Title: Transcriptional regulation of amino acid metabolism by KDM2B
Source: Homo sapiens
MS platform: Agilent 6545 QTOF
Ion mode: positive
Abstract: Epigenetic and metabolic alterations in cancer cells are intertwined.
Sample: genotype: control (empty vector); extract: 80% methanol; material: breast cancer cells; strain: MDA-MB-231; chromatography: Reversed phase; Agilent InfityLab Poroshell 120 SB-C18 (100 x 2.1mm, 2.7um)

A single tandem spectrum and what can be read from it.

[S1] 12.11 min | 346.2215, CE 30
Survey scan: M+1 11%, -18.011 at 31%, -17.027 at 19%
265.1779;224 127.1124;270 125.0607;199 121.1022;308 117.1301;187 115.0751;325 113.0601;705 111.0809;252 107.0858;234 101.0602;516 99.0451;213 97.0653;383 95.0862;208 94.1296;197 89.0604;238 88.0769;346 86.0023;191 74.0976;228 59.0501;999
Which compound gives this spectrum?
Tentative composition C17H32NO6+. A better scan would help confirm this.
Annotated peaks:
127.1124 = C8H15O+
125.0607 = C7H9O2+
121.1022 = C9H13+
115.0751 = C6H11O2+
113.0601 = C6H9O2+
111.0809 = C7H11O+
107.0858 = C8H11+
101.0602 = C5H9O2+
99.0451 = C5H7O2+
97.0653 = C6H9O+
95.0862 = C7H11+
89.0604 = C4H9O2+
59.0501 = C3H7O+
